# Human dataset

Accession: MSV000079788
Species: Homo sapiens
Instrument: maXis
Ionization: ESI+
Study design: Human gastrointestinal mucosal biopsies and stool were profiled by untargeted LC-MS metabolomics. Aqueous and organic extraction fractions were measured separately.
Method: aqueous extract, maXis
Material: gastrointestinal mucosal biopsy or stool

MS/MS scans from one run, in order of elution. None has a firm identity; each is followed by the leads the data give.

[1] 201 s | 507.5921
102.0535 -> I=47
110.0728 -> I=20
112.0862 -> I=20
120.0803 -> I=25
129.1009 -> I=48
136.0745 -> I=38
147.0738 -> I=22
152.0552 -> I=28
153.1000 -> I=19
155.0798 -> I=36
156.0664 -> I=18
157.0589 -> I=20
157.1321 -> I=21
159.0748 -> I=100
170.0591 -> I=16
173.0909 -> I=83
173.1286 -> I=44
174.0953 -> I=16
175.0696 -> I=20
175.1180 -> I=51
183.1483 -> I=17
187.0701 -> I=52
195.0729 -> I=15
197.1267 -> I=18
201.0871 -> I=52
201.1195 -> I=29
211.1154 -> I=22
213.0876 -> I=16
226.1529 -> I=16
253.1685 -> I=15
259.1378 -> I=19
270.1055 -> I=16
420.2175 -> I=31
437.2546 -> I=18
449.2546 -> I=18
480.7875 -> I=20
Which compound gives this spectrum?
Small ions: 147.0738 C5H11N2O3+, 102.0535 C4H8NO2+. No confident formula. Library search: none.

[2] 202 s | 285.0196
92.0483 -> I=19 "C6H6N+ (*c1ccc(N)cc1)"
108.0435 -> I=100 "C6H6NO+"
109.0481 -> I=7
130.0154 -> I=12 "C4H5ClN3+ (*Nc1ccc(Cl)nn1)"
132.0123 -> I=5 "C4H6NO2S+"
156.0099 -> I=84 "C6H6NO2S+ (*S(=O)(=O)c1ccc(N)cc1)"
157.0118 -> I=7
Best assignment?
[M+H]+ of C10H9ClN4O2S, probably Sulfachloropyridazine, Nc1ccc(S(=O)(=O)Nc2ccc(Cl)nn2)cc1. Likely class: Benzene and substituted derivatives. (p = 0.77).
Candidates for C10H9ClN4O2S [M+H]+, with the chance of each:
Sulfachloropyridazine, Nc1ccc(S(=O)(=O)Nc2ccc(Cl)nn2)cc1 (77%)
Sulfaclozine, Nc1ccc(S(=O)(=O)Nc2cncc(Cl)n2)cc1 (4%)
something else (19%)

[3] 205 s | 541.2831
101.0682 -> I=39
102.0558 -> I=33 "C4H8NO2+"
110.0718 -> I=41 "C5H8N3+"
115.0852 -> I=33 "C5H11N2O+"
120.0796 -> I=84
121.0848 -> I=32
129.1010 -> I=100
136.0754 -> I=43 "C8H10NO+"
141.0995 -> I=32
143.1181 -> I=36 "C7H15N2O+"
147.0733 -> I=35
147.1111 -> I=33 "C6H15N2O2+"
152.0524 -> I=29
157.0943 -> I=41
167.0817 -> I=47 "C8H11N2O2+"
171.1110 -> I=43 "C8H15N2O2+"
173.0567 -> I=57
175.0729 -> I=34
175.1198 -> I=31
185.0899 -> I=38
185.1234 -> I=40
187.0710 -> I=39
195.1106 -> I=42 "C10H15N2O2+"
213.0874 -> I=89
226.1165 -> I=51 "C10H16N3O3+"
226.1515 -> I=65
241.1236 -> I=30
245.0768 -> I=31
258.1026 -> I=49 "C17H12N3+"
284.1208 -> I=31 "C12H18N3O5+"
287.1356 -> I=56
303.1306 -> I=28
471.3312 -> I=44
484.2440 -> I=36 "C26H34N3O6+ (CH3N3 lost)"
497.2233 -> I=46
532.2828 -> I=54
Best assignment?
Tentative composition C27H37N6O6+. This spectrum alone may not be enough to confirm it. (p = 0.58)

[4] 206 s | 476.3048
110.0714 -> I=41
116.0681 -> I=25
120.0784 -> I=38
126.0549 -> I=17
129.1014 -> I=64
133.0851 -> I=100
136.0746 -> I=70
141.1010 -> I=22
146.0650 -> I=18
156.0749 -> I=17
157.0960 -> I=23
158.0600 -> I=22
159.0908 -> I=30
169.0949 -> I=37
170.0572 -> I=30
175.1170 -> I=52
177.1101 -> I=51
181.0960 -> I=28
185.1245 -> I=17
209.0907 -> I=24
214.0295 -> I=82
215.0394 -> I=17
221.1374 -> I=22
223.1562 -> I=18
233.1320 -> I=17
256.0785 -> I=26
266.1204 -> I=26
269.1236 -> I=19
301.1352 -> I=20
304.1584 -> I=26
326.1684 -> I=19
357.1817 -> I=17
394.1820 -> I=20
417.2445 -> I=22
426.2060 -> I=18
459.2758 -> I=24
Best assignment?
Tentative composition C20H46NO11+. This scan alone may not settle the call.

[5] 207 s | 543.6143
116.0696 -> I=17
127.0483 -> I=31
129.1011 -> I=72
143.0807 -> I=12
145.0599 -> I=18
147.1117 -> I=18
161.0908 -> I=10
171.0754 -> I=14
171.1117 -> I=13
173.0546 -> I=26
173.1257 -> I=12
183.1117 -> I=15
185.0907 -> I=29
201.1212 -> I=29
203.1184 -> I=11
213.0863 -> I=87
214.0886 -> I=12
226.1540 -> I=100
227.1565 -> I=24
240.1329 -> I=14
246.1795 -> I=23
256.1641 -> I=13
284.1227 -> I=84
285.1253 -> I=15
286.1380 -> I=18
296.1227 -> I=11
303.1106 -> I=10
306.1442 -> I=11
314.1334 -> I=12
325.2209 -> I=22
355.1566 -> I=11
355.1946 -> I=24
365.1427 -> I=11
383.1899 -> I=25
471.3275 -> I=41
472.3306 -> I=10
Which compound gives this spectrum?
Small ions: 116.0696 C5H10NO2+. No confident formula. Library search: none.

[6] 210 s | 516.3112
113.0715 -> I=6 "C5H9N2O+"
115.0902 -> I=8
129.1009 -> I=14
136.0754 -> I=10 "C8H10NO+"
141.1012 -> I=7 "C7H13N2O+"
147.1109 -> I=7
152.0548 -> I=6
158.0882 -> I=7
169.1311 -> I=6
173.1256 -> I=16
175.1167 -> I=26
183.1161 -> I=5 "C14H15+"
183.1470 -> I=7
187.1082 -> I=6 "C8H15N2O3+"
197.1285 -> I=13 "C10H17N2O2+"
201.0799 -> I=5
213.1234 -> I=5 "C10H17N2O3+"
214.1546 -> I=6 "C10H20N3O2+"
215.1361 -> I=8
216.1349 -> I=6
225.1230 -> I=16 "C11H17N2O3+"
226.1254 -> I=5
229.1159 -> I=7
240.1292 -> I=7 "C6H18N5O5+"
253.1634 -> I=12
257.1588 -> I=32 "C11H21N4O3+"
258.1634 -> I=6
271.1759 -> I=12
274.1847 -> I=7 "C11H24N5O3+"
399.2321 -> I=11
400.2406 -> I=5
417.2445 -> I=93 "C17H33N6O6+ (C5H9NO lost)"
418.2480 -> I=22
444.1829 -> I=6
457.2603 -> I=6 "C21H37N4O7+ (CH5N3 lost)"
516.3129 -> I=100 "precursor"
Best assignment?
C22H42N7O7+; most likely C22H41N7O7 as [M+H]+. No structure assigned. (p = 0.84)

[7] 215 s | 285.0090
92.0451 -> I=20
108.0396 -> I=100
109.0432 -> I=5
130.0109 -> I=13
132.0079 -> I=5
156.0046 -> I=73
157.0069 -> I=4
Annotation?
Tentative formulas, best first: C9H9N4O3S2+ (score 0.13, explains 94%). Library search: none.

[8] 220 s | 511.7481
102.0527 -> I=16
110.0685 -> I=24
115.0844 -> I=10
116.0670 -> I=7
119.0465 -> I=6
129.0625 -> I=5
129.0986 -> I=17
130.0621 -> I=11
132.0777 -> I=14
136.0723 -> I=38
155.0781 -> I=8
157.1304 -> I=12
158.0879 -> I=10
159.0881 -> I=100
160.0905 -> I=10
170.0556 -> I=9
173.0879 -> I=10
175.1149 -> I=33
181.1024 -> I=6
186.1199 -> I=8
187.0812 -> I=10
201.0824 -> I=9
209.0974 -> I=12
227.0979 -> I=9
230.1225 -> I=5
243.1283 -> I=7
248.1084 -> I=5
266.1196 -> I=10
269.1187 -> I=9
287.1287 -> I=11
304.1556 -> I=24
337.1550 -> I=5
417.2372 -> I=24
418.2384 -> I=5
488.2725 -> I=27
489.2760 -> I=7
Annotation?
Small ions: 115.0844 C5H11N2O+, 102.0527 C4H8NO2+. No confident formula. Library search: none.
